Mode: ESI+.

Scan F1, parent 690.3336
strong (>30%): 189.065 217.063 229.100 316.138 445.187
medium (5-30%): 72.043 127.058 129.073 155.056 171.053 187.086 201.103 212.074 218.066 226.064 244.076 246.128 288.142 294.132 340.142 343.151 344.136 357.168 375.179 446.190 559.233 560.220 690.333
Not annotated. Retention 2.6 min.

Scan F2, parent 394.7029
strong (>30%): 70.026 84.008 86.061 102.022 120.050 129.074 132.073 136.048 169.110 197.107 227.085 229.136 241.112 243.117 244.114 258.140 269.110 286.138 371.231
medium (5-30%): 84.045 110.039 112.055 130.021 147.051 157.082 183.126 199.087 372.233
Fragments with one fitting formula: 84.045 C4H6NO+, 84.008 C3H2NO2+. Retention 2.6 min.

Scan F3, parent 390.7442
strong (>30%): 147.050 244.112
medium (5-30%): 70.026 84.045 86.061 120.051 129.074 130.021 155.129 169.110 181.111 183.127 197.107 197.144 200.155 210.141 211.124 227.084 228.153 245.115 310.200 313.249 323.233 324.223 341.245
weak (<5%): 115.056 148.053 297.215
Fragments with one fitting formula: 155.129 C7H15N4+, 84.045 C4H6NO+. Retention 2.6 min.

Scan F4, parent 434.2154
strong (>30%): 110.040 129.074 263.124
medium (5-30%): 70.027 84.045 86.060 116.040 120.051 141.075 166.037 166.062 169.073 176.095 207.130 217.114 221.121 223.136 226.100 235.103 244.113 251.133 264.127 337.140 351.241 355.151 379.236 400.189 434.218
Fragments with one fitting formula: 86.060 C4H8NO+, 84.045 C4H6NO+. Retention 2.8 min.

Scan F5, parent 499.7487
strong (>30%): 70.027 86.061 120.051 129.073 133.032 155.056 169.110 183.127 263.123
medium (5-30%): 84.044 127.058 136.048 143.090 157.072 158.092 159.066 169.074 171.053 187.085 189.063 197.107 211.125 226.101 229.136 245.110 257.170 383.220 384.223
Fragments with one fitting formula: 159.066 C8H7N4+, 84.044 C4H6NO+. Retention 2.8 min.

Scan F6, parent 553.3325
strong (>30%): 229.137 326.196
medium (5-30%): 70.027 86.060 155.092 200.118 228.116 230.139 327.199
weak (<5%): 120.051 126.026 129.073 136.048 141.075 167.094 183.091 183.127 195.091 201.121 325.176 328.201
Fragments with one fitting formula: 155.092 C6H11N4O+, 86.060 C4H8NO+. Retention 3.0 min.

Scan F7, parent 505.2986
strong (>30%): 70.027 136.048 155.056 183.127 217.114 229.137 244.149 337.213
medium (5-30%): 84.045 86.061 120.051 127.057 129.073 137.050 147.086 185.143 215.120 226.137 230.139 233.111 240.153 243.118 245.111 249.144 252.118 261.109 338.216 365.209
Fragments with one fitting formula: 84.045 C4H6NO+. Retention 3.0 min.

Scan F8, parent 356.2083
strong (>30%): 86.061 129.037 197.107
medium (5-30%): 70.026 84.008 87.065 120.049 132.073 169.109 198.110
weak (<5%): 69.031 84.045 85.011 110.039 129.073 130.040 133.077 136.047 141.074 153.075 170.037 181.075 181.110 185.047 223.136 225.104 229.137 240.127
Fragments with one fitting formula: 169.109 C7H13N4O+, 84.008 C3H2NO2+. Retention 3.1 min.

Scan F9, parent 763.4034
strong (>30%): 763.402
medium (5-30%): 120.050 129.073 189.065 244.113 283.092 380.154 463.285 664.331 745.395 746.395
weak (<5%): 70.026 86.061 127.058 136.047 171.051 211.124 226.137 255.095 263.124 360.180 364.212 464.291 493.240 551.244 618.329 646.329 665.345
Fragments with one fitting formula: 86.061 C4H8NO+. Retention 4.0 min.

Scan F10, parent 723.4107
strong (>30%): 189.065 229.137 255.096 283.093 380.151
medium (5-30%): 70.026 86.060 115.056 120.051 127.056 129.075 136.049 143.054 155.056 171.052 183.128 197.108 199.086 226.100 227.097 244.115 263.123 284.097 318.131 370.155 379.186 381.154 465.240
Fragments with one fitting formula: 86.060 C4H8NO+. Retention 4.0 min.

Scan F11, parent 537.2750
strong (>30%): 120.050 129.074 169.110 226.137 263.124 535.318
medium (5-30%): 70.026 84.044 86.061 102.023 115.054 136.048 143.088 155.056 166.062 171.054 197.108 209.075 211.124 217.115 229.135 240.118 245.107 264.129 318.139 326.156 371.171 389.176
Fragments with one fitting formula: 115.054 C9H7+. Retention 4.1 min.

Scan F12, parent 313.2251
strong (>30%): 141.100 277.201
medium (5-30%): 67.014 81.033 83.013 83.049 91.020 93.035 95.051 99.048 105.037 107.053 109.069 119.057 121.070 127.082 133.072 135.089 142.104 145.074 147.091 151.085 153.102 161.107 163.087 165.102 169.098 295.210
Fragments with one fitting formula: 165.102 C9H13N2O+, 161.107 C10H13N2+, 83.049 C5H7O+, 83.013 C4H3O2+, 81.033 C5H5O+. Retention 4.1 min.

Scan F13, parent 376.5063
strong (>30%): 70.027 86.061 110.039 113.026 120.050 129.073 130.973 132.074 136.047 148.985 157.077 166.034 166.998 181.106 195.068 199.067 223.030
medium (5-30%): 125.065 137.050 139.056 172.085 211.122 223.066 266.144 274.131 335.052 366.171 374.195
Reads as inorganic or metal-containing ion. A better scan would help confirm this. Estimated probability 0.73. Retention 4.1 min.

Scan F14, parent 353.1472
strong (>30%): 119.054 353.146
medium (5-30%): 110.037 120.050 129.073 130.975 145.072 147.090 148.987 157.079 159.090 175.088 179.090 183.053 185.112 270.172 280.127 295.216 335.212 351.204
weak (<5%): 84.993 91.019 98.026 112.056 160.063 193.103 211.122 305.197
Tentative composition C18H22N2NaO4+. A better scan would help confirm this. Retention 4.2 min.

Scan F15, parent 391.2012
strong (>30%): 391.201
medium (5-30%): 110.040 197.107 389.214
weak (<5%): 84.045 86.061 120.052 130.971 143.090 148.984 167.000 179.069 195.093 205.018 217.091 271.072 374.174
Losses from the precursor: NH3 to 374.174. Fragments with one fitting formula: 86.061 C4H8NO+, 84.045 C4H6NO+. Retention 4.3 min.

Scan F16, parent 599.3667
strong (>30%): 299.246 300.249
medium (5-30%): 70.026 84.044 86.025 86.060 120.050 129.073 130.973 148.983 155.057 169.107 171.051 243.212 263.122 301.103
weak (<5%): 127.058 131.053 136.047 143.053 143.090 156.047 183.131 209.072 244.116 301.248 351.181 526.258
Fragments with one fitting formula: 86.060 C4H8NO+, 84.044 C4H6NO+. Retention 4.4 min.

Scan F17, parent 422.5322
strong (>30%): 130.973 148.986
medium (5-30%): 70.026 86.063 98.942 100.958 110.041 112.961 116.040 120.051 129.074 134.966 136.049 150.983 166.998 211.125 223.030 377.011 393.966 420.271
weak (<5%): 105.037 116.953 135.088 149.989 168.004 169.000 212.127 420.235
Reads as inorganic or metal-containing ion. Estimated probability 0.80. Retention 4.4 min.

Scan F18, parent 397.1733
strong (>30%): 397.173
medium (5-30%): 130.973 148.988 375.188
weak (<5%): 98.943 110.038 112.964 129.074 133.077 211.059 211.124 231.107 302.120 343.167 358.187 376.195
Tentative composition C20H26N2NaO5+. A better scan would help confirm this. Retention 4.6 min.

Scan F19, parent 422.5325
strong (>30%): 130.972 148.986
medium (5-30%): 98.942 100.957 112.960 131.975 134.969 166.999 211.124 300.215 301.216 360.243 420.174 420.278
Reads as inorganic or metal-containing ion. Estimated probability 0.80. Retention 5.1 min.

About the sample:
Source: Staphylococcus sp.
Acquired on: impact HD
Preparation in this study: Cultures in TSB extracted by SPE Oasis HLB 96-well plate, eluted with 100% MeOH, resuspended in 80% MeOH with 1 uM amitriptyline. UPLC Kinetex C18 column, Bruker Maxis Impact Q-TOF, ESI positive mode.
Sample: material: culture extract of skin isolate; extract: SPE HLB, 100% MeOH elution; medium: TSB; setting: human skin isolate
Study: Human Skin Microbiome Isolates
